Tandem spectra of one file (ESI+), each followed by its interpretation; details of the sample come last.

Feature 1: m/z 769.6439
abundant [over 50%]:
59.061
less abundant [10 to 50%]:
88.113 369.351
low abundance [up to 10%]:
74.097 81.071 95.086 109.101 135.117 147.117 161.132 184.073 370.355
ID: Low-mass fragments fit 161.132 C12H17+, 147.117 C11H15+, 109.101 C8H13+, 95.086 C7H11+, 88.113 C5H14N+, 81.071 C6H9+, 74.097 C4H12N+, 59.061 C2H7N2+. Retention time: 11.1 min.

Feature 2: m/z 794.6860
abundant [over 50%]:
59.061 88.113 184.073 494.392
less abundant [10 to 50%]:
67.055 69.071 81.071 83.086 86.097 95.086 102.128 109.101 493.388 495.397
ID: Low-mass fragments fit 109.101 C8H13+, 102.128 C6H16N+, 95.086 C7H11+, 88.113 C5H14N+, 86.097 C5H12N+, 83.086 C6H11+, 81.071 C6H9+, 69.071 C5H9+, 67.055 C5H7+, 59.061 C2H7N2+. Retention time: 11.2 min.

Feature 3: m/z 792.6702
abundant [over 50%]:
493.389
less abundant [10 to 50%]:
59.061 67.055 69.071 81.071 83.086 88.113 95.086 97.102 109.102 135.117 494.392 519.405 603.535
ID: Ion formula probably C48H90NO7+. Retention time: 11.2 min.
Assigned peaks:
- 67.055 = C5H7+
- 69.071 = C5H9+
- 81.071 = C6H9+
- 83.086 = C6H11+
- 95.086 = C7H11+
- 97.102 = C7H13+
- 109.102 = C8H13+
- 135.117 = C10H15+
- 493.389 = C30H53O5+
- 519.405 = C32H55O5+
- 603.535 = C39H71O4+

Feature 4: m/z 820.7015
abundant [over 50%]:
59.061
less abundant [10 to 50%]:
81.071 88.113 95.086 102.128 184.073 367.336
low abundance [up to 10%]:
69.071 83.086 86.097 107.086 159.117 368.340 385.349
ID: Low-mass fragments fit 159.117 C12H15+, 107.086 C8H11+, 102.128 C6H16N+, 95.086 C7H11+, 88.113 C5H14N+, 86.097 C5H12N+, 83.086 C6H11+, 81.071 C6H9+, 69.071 C5H9+, 59.061 C2H7N2+. Retention time: 11.2 min.

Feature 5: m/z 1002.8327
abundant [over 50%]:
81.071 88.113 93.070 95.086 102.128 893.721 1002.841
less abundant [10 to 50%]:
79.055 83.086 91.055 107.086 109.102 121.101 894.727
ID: Low-mass fragments fit 121.101 C9H13+, 109.102 C8H13+, 107.086 C8H11+, 102.128 C6H16N+, 95.086 C7H11+, 93.070 C7H9+, 91.055 C7H7+, 88.113 C5H14N+, 83.086 C6H11+, 81.071 C6H9+, 79.055 C6H7+. Possible markers: 91.055 (benzyl or tropylium). Retention time: 11.3 min.

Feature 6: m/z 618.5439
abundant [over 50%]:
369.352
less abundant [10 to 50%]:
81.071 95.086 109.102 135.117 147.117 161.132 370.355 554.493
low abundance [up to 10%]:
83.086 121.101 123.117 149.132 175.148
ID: Ion formula probably C39H72NO4+. Estimated probability 0.78. Retention time: 11.3 min.
Assigned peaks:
- 81.071 = C6H9+
- 83.086 = C6H11+
- 95.086 = C7H11+
- 109.102 = C8H13+
- 121.101 = C9H13+
- 123.117 = C9H15+
- 135.117 = C10H15+
- 147.117 = C11H15+
- 149.132 = C11H17+
- 161.132 = C12H17+
- 175.148 = C13H19+
- 369.352 = C27H45+
- 554.493 = C37H64NO2+ loss of C2H8O2

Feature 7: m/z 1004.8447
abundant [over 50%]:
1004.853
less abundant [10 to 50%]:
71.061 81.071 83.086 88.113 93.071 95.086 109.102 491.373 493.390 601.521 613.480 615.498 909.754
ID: Low-mass fragments fit 109.102 C8H13+, 95.086 C7H11+, 93.071 C7H9+, 88.113 C5H14N+, 83.086 C6H11+, 81.071 C6H9+, 71.061 C3H7N2+. Retention time: 11.4 min.

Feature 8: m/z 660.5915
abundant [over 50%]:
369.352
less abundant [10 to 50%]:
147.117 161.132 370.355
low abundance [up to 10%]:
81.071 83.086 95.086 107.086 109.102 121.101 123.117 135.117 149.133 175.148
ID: Likely formula C42H74O4 ([M+NH4]+, ion C42H78NO4+). Estimated probability 0.87. Retention time: 11.5 min.
Assigned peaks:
- 81.071 = C6H9+
- 83.086 = C6H11+
- 95.086 = C7H11+
- 107.086 = C8H11+
- 109.102 = C8H13+
- 121.101 = C9H13+
- 123.117 = C9H15+
- 135.117 = C10H15+
- 147.117 = C11H15+
- 149.133 = C11H17+
- 161.132 = C12H17+
- 175.148 = C13H19+
- 369.352 = C27H45+

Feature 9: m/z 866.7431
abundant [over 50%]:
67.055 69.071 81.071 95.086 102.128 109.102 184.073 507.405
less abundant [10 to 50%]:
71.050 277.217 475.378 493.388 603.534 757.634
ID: Low-mass fragments fit 109.102 C8H13+, 102.128 C6H16N+, 95.086 C7H11+, 81.071 C6H9+, 71.050 C4H7O+, 69.071 C5H9+, 67.055 C5H7+. Retention time: 11.5 min.

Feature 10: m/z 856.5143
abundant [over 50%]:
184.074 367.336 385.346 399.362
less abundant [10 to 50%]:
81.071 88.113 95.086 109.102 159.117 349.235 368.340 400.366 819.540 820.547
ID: Low-mass fragments fit 159.117 C12H15+, 109.102 C8H13+, 95.086 C7H11+, 88.113 C5H14N+, 81.071 C6H9+. Retention time: 11.6 min.

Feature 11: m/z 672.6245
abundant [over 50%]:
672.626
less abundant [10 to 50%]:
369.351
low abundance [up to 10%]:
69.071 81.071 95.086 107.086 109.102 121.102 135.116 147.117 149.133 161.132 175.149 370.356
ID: A weak lead: Cer 42:1;O2, C42H83NO3, [M+Na]+. This ion alone may not settle the call. Estimated probability 0.65. Retention time: 11.8 min.
Assigned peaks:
- 69.071 = C5H9+
- 81.071 = C6H9+
- 95.086 = C7H11+
- 107.086 = C8H11+
- 109.102 = C8H13+
- 121.102 = C9H13+
- 135.116 = C10H15+
- 147.117 = C11H15+
- 149.133 = C11H17+
- 161.132 = C12H17+
- 175.149 = C13H19+
- 672.626 = C42H83NNaO3+ (precursor)

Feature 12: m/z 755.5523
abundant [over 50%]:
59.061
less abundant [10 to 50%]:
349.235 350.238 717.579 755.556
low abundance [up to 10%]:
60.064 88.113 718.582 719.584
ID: Low-mass fragments fit 88.113 C5H14N+, 59.061 C2H7N2+. Retention time: 11.9 min.

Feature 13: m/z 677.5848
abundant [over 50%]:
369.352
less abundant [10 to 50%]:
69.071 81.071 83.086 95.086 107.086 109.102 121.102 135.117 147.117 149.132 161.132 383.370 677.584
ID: Ion formula probably C46H77O3+. Estimated probability 0.58. Retention time: 12.0 min.
Assigned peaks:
- 69.071 = C5H9+
- 81.071 = C6H9+
- 83.086 = C6H11+
- 95.086 = C7H11+
- 107.086 = C8H11+
- 109.102 = C8H13+
- 121.102 = C9H13+
- 135.117 = C10H15+
- 147.117 = C11H15+
- 149.132 = C11H17+
- 161.132 = C12H17+
- 369.352 = C27H45+
- 383.370 = C28H47+
- 677.584 = C46H77O3+ (precursor)
Possible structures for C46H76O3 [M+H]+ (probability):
- CCCCCCc1oc(CCCCCCC(=O)OC2CCC3(C)C(=CCC4C3CCC3(C)C(C(C)CCCC(C)C)CCC43)C2)c(C)c1C 0.11
- CCCCc1oc(CCCCCCCCC(=O)OC2CCC3(C)C(=CCC4C3CCC3(C)C(C(C)CCCC(C)C)CCC43)C2)c(C)c1C 0.05
- other 0.84

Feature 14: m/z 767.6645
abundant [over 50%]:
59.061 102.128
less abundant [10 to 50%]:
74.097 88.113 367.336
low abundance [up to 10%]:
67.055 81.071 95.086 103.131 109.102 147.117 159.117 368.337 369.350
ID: Low-mass fragments fit 159.117 C12H15+, 109.102 C8H13+, 102.128 C6H16N+, 95.086 C7H11+, 88.113 C5H14N+, 81.071 C6H9+, 74.097 C4H12N+, 59.061 C2H7N2+. Retention time: 12.0 min.

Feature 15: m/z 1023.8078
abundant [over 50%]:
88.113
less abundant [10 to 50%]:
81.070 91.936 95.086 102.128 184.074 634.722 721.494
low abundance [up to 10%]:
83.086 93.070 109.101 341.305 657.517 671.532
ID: Low-mass fragments fit 109.101 C8H13+, 102.128 C6H16N+, 95.086 C7H11+, 93.070 C7H9+, 88.113 C5H14N+, 83.086 C6H11+, 81.070 C6H9+. Retention time: 12.1 min.

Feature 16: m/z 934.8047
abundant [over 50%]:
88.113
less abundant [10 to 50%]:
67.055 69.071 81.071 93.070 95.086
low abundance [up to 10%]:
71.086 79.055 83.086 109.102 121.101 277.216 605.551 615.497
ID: Ion formula probably C57H108NO8+. This ion alone may not settle the call. Estimated probability 0.61. Retention time: 12.1 min.
Assigned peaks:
- 67.055 = C5H7+
- 69.071 = C5H9+
- 71.086 = C5H11+
- 79.055 = C6H7+
- 81.071 = C6H9+
- 83.086 = C6H11+
- 88.113 = C5H14N+
- 93.070 = C7H9+
- 95.086 = C7H11+
- 109.102 = C8H13+
- 121.101 = C9H13+
- 277.216 = C18H29O2+
- 605.551 = C39H73O4+

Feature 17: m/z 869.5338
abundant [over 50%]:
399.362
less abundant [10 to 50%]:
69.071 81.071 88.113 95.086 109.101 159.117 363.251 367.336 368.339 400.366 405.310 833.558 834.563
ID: Ion formula probably C45H77N2O14+. Estimated probability 0.58. Retention time: 12.1 min.
Assigned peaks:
- 69.071 = C5H9+
- 81.071 = C6H9+
- 88.113 = C5H14N+
- 95.086 = C7H11+
- 109.101 = C8H13+
- 159.117 = C12H15+
- 363.251 = C17H35N2O6+
- 367.336 = C27H43+
- 399.362 = C28H47O+

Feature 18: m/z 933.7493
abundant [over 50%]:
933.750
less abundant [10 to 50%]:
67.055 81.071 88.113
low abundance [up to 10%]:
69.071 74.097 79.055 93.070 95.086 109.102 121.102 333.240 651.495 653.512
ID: Ion formula probably C58H102NaO7+. Estimated probability 0.74. Retention time: 12.2 min.
Assigned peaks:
- 67.055 = C5H7+
- 69.071 = C5H9+
- 79.055 = C6H7+
- 81.071 = C6H9+
- 93.070 = C7H9+
- 95.086 = C7H11+
- 109.102 = C8H13+
- 121.102 = C9H13+
- 333.240 = C19H34NaO3+
- 651.495 = C40H68NaO5+
- 653.512 = C40H70NaO5+
- 933.750 = C58H102NaO7+ (precursor)

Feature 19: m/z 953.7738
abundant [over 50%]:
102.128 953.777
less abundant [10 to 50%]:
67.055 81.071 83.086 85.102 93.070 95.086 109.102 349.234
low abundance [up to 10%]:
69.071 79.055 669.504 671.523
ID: Likely formula C58H106O8 ([M+Na]+, ion C58H106NaO8+). This ion alone may not settle the call. Estimated probability 0.72. Retention time: 12.3 min.
Assigned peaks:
- 67.055 = C5H7+
- 69.071 = C5H9+
- 79.055 = C6H7+
- 81.071 = C6H9+
- 83.086 = C6H11+
- 85.102 = C6H13+
- 93.070 = C7H9+
- 95.086 = C7H11+
- 109.102 = C8H13+
- 349.234 = C19H34NaO4+
- 953.777 = C58H106NaO8+ (precursor)

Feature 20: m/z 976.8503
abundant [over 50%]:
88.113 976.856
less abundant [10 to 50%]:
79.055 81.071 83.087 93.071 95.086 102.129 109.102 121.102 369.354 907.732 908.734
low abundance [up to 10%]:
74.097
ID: Low-mass fragments fit 121.102 C9H13+, 109.102 C8H13+, 102.129 C6H16N+, 95.086 C7H11+, 93.071 C7H9+, 88.113 C5H14N+, 83.087 C6H11+, 81.071 C6H9+, 79.055 C6H7+, 74.097 C4H12N+. Retention time: 12.3 min.

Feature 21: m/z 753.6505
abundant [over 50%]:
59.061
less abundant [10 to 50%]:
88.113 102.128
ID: Low-mass fragments fit 102.128 C6H16N+, 88.113 C5H14N+, 59.061 C2H7N2+. Retention time: 13.5 min.

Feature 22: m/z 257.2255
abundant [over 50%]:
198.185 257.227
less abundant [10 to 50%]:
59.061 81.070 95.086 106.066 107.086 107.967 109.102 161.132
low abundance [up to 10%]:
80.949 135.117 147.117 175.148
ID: Composition C19H29+; not identified further. Retention time: 13.5 min.

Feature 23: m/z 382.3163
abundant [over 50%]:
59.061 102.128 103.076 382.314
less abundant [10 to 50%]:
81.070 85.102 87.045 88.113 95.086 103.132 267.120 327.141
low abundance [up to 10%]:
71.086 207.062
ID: Low-mass fragments fit 103.076 C5H11O2+, 102.128 C6H16N+, 95.086 C7H11+, 88.113 C5H14N+, 87.045 C4H7O2+, 85.102 C6H13+, 81.070 C6H9+, 71.086 C5H11+, 59.061 C2H7N2+. Retention time: 13.6 min.

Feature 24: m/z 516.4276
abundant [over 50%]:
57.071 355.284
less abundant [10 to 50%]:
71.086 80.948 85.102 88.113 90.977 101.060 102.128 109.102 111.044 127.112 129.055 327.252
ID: Composition C29H58NO6+; not identified further. Estimated probability 1.00. Retention time: 14.6 min.
Assigned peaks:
- 57.071 = C4H9+
- 71.086 = C5H11+
- 85.102 = C6H13+
- 101.060 = C5H9O2+
- 109.102 = C8H13+
- 111.044 = C6H7O2+
- 127.112 = C8H15O+
- 129.055 = C6H9O3+

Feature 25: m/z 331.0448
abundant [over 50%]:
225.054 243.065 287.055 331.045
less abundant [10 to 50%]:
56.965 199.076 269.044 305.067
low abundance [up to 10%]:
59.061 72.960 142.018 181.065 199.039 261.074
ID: Low-mass fragments fit 59.061 C2H7N2+. Retention time: 17.0 min.

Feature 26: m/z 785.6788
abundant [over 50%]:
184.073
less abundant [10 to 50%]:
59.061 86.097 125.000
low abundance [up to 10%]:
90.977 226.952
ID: Low-mass fragments fit 86.097 C5H12N+, 59.061 C2H7N2+. Retention time: 17.1 min.

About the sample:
Sample origin: Homo sapiens
Sample: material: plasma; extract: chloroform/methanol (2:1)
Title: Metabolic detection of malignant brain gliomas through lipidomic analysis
Keywords: Malignant brain gliomas, Lipidomics
